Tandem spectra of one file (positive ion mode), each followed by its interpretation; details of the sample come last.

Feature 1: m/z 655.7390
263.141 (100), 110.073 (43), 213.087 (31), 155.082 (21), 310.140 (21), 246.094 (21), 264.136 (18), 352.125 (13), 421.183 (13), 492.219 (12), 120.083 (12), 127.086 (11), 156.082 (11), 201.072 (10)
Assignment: Fragments with one fitting formula: 156.082 C11H10N+, 155.082 C7H11N2O2+. Formula: undetermined. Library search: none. tR 2.3 min.

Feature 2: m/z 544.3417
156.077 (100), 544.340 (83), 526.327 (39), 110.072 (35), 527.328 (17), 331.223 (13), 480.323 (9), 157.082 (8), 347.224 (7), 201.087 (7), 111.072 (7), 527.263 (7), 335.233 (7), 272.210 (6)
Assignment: Likely formula C30H45N3O6 ([M+H]+, ion C30H46N3O6+). Likely class: Steroids and steroid derivatives. Estimated probability 0.88. tR 2.7 min.
Chance of each structure for C30H45N3O6 [M+H]+: 0.11 CC(CCC(=O)NC(Cc1cnc[nH]1)C(=O)O)C1CCC2C3C(O)C(=O)C4CC(O)CCC4(C)C3CCC12C (in silico); 0.03 CC(CCC(=O)NC(Cc1cnc[nH]1)C(=O)O)C1CCC2C3C(=O)CC4CC(O)CCC4(C)C3CC(O)C12C (in silico); 0.86 not listed
Fragment ions: 110.072 C5H8N3+; 156.077 C6H10N3O2+; 201.087 C8H13N2O4+; 331.223 C16H31N2O5+; 335.233 C19H31N2O3+; 480.323 C29H42N3O3+ (loss of CH2O2 + H2O); 544.340 precursor

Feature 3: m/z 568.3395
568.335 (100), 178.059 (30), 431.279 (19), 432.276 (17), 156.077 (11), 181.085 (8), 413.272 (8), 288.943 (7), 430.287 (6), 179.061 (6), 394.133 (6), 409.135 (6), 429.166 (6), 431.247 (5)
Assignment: Tentatively His-CA, CC(CCC(=O)NC(Cc1cnc[nH]1)C(=O)O)C1CCC2C3C(O)CC4CC(O)CCC4(C)C3CC(O)C12C or a related isomer (C30H47N3O6, [M+Na]+). Estimated probability 0.52. tR 3.2 min.
Fragment ions: 156.077 C6H10N3O2+; 178.059 C6H9N3NaO2+; 413.272 C29H35NO+•; 430.287 C28H36N3O+ (loss of C2H11NaO5); 431.247 C28H33NO3+•; 431.279 C26H39O5+ (loss of C4H8N3NaO); 432.276 C25H38NO5+ (loss of C5H9N2NaO); 568.335 precursor

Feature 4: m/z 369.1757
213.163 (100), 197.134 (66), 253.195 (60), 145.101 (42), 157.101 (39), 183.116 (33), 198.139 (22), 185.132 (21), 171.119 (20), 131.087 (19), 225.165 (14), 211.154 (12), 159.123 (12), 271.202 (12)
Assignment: Fragments with one fitting formula: 157.101 C12H13+, 145.101 C11H13+. Formula: undetermined. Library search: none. tR 3.5 min.

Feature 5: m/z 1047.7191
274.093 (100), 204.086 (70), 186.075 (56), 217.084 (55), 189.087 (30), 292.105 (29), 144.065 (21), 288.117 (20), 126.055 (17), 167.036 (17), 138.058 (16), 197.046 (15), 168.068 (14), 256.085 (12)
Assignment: Fragments with one fitting formula: 126.055 C6H8NO2+. Formula: undetermined. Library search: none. tR 4.1 min.

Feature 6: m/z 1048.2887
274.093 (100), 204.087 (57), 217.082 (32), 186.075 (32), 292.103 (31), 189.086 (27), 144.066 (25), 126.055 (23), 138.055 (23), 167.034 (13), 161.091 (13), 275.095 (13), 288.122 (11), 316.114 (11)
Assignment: Fragments with one fitting formula: 144.066 C6H10NO3+, 138.055 C7H8NO2+. Formula: undetermined. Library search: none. tR 4.2 min.

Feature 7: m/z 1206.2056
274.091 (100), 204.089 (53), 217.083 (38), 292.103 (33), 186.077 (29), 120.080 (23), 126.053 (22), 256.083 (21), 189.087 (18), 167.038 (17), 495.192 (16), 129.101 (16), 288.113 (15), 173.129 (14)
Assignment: Fragments with one fitting formula: 173.129 C8H17N2O2+. Formula: undetermined. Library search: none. tR 4.2 min.

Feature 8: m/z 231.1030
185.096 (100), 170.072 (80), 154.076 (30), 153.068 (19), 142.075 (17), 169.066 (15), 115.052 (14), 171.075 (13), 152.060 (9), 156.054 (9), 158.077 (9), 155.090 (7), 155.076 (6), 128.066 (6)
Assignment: Ion formula probably C14H15O3+. The call may need more than this one scan. tR 4.4 min.

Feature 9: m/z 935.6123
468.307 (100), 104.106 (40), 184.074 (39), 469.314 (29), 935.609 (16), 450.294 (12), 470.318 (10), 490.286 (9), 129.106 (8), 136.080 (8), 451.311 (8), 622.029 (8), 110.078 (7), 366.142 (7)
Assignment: Tentatively the lipid LPC 14:0 (C22H46NO7P, [2M+H]+). This ion alone may not settle the call. Estimated probability 0.55. tR 5.8 min.
Fragment ions: 184.074 C5H15NO4P+; 469.314 C21H45N2O9+; 935.609 precursor

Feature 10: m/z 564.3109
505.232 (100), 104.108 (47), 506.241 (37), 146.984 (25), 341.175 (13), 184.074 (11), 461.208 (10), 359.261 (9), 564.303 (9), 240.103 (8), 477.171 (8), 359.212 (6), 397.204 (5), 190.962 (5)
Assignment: The ion is C28H48NNaO7P+. Likely class: Glycerophospholipids. Estimated probability 0.99. tR 6.1 min.
Fragment ions: 104.108 C5H14NO+; 146.984 C4H4O4P+; 240.103 C15H14NO2+; 341.175 C17H28NO4P+•; 461.208 C23H35NaO6P+ (loss of C5H13NO); 506.241 C25H40NaO7P+•; 564.303 precursor

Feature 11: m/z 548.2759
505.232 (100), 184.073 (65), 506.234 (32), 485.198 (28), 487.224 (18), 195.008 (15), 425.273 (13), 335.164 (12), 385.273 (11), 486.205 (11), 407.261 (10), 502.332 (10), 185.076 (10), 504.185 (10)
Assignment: Ion formula probably C27H44NNaO7P+. tR 6.6 min.

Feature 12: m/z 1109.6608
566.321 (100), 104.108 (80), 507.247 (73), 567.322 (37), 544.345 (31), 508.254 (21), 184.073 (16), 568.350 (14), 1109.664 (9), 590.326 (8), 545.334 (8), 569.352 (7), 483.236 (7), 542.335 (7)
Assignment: Ion formula probably C56H100N2NaO14P2+. tR 6.7 min.

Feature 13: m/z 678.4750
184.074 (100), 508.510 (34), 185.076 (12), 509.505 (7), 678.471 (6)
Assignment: Ion formula probably C35H69NO9P+. Estimated probability 0.56. tR 11.0 min.
Fragment ions: 184.074 C5H15NO4P+; 508.510 C33H66NO2+ (loss of C2H3O7P); 678.471 precursor

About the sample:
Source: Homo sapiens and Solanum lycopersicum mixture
MS platform: maXis
Sample metadata: material: mixture of human serum (NIST SRM 1950), human fecal extracts and tomato seedling extract; serum percent: 100; extract: 70/30 methanol/water, SPE Oasis HLB
Title: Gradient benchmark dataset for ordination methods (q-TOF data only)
